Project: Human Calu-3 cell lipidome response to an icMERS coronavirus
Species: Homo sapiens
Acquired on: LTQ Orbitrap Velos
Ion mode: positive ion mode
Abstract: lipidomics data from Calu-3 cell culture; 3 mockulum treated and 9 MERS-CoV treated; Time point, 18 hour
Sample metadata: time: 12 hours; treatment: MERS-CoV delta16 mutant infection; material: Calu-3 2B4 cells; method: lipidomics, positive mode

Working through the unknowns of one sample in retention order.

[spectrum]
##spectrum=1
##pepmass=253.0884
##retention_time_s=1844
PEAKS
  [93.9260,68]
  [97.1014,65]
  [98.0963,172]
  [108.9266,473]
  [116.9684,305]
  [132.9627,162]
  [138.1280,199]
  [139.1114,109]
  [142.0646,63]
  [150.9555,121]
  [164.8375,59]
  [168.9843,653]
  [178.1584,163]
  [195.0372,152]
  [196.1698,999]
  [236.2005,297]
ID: By mass alone: 97.1014 C7H13+.

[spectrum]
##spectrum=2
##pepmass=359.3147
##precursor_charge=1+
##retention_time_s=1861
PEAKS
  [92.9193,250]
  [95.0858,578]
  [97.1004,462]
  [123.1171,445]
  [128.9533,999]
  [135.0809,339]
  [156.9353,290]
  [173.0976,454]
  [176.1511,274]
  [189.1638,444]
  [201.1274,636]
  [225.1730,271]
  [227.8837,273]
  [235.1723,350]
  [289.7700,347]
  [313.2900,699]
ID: Ion formula probably C21H43O4+.

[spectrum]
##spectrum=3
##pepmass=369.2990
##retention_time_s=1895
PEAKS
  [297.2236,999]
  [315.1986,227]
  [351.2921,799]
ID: Ion formula probably C22H41O4+. This scan alone may not settle the call. Some main peaks are unassigned, so the spectrum may be mixed.

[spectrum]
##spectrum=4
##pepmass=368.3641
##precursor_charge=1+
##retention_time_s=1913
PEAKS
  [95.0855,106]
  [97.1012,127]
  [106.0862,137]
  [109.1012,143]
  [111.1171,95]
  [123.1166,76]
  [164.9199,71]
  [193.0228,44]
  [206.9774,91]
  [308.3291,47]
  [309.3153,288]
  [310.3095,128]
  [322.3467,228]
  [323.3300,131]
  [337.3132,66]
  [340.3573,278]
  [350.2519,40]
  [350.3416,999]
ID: By mass alone: 123.1166 C9H15+, 111.1171 C8H15+, 109.1012 C8H13+, 106.0862 C4H12NO2+, 97.1012 C7H13+, 95.0855 C7H11+.

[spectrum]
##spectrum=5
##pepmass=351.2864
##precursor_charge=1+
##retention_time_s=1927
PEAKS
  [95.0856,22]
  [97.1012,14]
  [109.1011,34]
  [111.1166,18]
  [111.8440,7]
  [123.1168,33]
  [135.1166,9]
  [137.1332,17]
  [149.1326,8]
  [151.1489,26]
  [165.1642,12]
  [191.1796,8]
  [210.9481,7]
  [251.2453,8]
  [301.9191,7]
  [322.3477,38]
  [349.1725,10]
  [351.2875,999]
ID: Ion formula probably C20H40NaO3+. This ion alone may not settle the call. Confidence 0.70.
Peak formulas, by exact mass: m/z 351.2875 precursor; m/z 191.1796 C14H23+ (C6H17NaO3 lost); m/z 165.1642 C12H21+ (C8H19NaO3 lost); m/z 151.1489 C11H19+; m/z 149.1326 C11H17+; m/z 137.1332 C10H17+; m/z 135.1166 C10H15+; m/z 123.1168 C9H15+; m/z 111.1166 C8H15+; m/z 109.1011 C8H13+; m/z 97.1012 C7H13+; m/z 95.0856 C7H11+

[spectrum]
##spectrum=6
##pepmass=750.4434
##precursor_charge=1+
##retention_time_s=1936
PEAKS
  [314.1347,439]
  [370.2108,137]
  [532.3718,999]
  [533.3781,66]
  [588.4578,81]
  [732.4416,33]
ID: Ion C44H61N3NaO6+, likely [M+Na]+ of C44H61N3O6; structure open. This scan alone may not settle the call. Confidence 0.80.
Ranked candidates for C44H61N3O6 [M+Na]+: CC(C)(C)c1cc(Cn2c(=O)n(Cc3cc(C(C)(C)C)c(O)c(C(C)(C)C)c3)c(=O)n(Cc3cc(C(C)(C)C)c(O)c(C(C)(C)C)c3)c2=O)ccc1O: 17%; none of these: 83%
Peak formulas, by exact mass: m/z 588.4578 C43H58N+ (CH3N2NaO6 lost); m/z 532.3718 C28H51N3NaO5+; m/z 370.2108 C19H29N3NaO3+; m/z 314.1347 C13H20N3O6+

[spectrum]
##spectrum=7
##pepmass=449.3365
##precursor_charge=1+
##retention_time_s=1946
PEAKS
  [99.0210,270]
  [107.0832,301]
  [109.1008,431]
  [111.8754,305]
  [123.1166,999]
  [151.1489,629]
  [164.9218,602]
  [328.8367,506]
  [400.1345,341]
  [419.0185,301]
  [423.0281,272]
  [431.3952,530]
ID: Ion formula probably C26H45N2O4+.

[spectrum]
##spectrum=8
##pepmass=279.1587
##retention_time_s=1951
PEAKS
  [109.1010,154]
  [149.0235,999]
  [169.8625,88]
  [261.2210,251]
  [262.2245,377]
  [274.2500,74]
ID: Ion C16H23O4+, likely [M+H]+ of C16H22O4; structure open. Class: Benzene and substituted derivatives. This scan alone may not settle the call. Confidence 0.88.
Ranked candidates for C16H22O4 [M+H]+: Dibutyl phthalate, CCCCOC(=O)c1ccccc1C(=O)OCCCC: 27%; Diisobutyl phthalate, CC(C)COC(=O)c1ccccc1C(=O)OCC(C)C: 3%; none of these: 70%
Peak formulas, by exact mass: m/z 149.0235 C8H5O3+ (C8H18O lost); m/z 109.1010 C8H13+ (C8H10O4 lost)

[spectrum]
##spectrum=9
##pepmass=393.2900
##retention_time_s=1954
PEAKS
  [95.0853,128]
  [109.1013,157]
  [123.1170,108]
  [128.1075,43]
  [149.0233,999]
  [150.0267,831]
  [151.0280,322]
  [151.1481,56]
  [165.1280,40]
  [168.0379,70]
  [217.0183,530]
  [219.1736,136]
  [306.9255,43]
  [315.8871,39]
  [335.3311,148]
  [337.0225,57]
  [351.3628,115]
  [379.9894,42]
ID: By mass alone: 151.1481 C11H19+, 123.1170 C9H15+, 109.1013 C8H13+, 95.0853 C7H11+.

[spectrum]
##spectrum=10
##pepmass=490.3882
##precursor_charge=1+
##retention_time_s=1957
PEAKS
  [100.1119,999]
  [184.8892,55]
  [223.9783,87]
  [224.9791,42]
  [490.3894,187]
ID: Ion formula probably C30H52NO4+. This scan alone may not settle the call. Confidence 0.83.
Peak formulas, by exact mass: m/z 490.3894 precursor; m/z 100.1119 C6H14N+

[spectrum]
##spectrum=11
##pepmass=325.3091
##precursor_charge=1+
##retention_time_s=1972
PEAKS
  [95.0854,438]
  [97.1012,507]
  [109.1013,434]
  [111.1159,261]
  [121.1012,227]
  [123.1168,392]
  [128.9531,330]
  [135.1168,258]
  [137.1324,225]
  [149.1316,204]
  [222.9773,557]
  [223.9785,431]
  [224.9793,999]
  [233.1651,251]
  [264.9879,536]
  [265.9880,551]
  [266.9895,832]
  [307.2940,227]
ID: Ion C21H41O2+, likely [M+H]+ of C21H40O2; structure open.

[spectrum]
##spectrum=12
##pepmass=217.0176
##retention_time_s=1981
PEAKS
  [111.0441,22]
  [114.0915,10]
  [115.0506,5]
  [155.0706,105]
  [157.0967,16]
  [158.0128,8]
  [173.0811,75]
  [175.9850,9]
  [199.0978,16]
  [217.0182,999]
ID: By mass alone: 111.0441 C6H7O2+.

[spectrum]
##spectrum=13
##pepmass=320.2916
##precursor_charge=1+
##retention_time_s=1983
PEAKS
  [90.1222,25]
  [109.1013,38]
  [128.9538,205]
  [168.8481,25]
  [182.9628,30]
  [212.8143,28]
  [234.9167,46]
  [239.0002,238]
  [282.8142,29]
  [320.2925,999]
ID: Ion formula probably C19H39NNaO+. This ion alone may not settle the call.

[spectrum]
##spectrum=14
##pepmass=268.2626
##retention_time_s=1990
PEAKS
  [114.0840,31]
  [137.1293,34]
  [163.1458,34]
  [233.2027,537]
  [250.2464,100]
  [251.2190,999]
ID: The ion is C17H34NO+. This scan alone may not settle the call. Some main peaks are unassigned, so the spectrum may be mixed.

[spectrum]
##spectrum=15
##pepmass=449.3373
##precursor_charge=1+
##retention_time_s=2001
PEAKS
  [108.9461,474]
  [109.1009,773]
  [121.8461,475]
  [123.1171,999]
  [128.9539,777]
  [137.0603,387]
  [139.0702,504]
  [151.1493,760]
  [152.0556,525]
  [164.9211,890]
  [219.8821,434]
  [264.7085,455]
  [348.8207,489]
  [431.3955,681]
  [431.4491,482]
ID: Ion formula probably C26H45N2O4+. This scan alone may not settle the call.

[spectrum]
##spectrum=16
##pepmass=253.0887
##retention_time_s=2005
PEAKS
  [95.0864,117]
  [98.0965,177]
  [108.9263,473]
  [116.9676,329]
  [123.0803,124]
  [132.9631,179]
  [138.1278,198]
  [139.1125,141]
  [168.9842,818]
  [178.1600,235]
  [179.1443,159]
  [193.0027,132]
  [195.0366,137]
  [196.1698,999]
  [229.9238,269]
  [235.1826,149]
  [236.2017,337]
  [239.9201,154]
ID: By mass alone: 139.1125 C9H15O+, 123.0803 C8H11O+.

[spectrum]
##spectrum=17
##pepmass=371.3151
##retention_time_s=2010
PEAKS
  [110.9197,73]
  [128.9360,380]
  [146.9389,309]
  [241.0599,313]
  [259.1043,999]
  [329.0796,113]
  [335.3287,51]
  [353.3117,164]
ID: The ion is C22H43O4+. This scan alone may not settle the call. Some main peaks are unassigned, so the spectrum may be mixed.

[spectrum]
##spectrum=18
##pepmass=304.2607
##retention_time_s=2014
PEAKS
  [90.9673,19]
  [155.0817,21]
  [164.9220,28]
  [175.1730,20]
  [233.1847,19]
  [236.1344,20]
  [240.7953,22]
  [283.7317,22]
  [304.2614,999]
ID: Ion formula probably C18H35NNaO+. This ion alone may not settle the call.

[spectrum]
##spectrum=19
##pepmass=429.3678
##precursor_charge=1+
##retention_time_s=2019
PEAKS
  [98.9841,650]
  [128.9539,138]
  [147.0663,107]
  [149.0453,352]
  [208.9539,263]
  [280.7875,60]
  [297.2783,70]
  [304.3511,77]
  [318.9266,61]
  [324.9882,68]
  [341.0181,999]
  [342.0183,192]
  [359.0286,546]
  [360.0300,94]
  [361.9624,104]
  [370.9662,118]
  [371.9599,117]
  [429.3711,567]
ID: Reads as siloxane background ion. Confidence 0.95.

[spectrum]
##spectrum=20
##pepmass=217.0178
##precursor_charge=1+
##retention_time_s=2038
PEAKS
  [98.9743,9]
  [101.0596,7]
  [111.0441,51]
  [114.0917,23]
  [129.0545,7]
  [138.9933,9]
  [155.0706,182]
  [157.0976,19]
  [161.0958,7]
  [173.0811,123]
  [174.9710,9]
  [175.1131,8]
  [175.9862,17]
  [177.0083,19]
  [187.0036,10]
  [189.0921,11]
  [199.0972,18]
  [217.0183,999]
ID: By mass alone: 111.0441 C6H7O2+.

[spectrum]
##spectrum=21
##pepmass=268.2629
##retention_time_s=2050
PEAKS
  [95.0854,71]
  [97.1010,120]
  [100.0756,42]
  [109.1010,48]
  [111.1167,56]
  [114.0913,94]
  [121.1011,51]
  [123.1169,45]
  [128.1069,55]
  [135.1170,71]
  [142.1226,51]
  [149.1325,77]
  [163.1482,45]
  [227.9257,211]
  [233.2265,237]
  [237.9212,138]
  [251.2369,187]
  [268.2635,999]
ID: Likely the lipid FA 17:1 amide (C17H33NO, [M+H]+). Confidence 0.79.
Peak formulas, by exact mass: m/z 268.2635 precursor; m/z 251.2369 C17H31O+ (NH3 lost); m/z 233.2265 C17H29+ (H2O + NH3 lost); m/z 142.1226 C8H16NO+ (C9H18 lost); m/z 135.1170 C10H15+ (C7H19NO lost); m/z 128.1069 C7H14NO+ (C10H20 lost); m/z 123.1169 C9H15+ (C8H19NO lost); m/z 121.1011 C9H13+ (C8H21NO lost); m/z 114.0913 C6H12NO+ (C11H22 lost); m/z 111.1167 C8H15+ (C9H19NO lost); m/z 109.1010 C8H13+ (C9H21NO lost); m/z 100.0756 C5H10NO+ (C12H24 lost); m/z 97.1010 C7H13+ (C10H21NO lost); m/z 95.0854 C7H11+ (C10H23NO lost)

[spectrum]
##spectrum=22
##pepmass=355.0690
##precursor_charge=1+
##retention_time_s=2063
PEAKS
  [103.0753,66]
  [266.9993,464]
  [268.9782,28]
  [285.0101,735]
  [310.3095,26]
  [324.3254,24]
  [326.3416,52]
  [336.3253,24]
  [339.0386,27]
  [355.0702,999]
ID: Reads as siloxane background ion. Confidence 0.95.

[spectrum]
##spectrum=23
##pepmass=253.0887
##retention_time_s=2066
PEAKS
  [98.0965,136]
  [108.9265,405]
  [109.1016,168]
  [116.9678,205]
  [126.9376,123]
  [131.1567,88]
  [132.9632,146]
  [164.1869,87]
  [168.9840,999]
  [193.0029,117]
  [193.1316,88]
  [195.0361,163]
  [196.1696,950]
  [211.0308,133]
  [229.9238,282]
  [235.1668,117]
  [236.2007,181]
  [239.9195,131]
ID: By mass alone: 109.1016 C8H13+.

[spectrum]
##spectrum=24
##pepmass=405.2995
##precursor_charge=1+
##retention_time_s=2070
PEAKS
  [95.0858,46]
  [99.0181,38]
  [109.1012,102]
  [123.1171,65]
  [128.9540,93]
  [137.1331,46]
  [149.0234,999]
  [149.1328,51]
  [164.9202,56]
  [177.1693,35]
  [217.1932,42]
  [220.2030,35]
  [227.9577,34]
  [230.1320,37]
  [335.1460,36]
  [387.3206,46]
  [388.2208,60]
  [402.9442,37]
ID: Ion formula probably C25H41O4+. Class: Benzene and substituted derivatives. This scan alone may not settle the call. Confidence 0.73.
Peak formulas, by exact mass: m/z 149.1328 C11H17+; m/z 149.0234 C8H5O3+; m/z 137.1331 C10H17+; m/z 123.1171 C9H15+; m/z 109.1012 C8H13+; m/z 95.0858 C7H11+

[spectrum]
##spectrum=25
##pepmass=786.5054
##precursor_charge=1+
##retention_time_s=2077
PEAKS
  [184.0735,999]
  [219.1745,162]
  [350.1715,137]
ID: Ion formula probably C45H73NO8P+. Confidence 0.61.
Peak formulas, by exact mass: m/z 219.1745 C15H23O+; m/z 184.0735 C5H15NO4P+
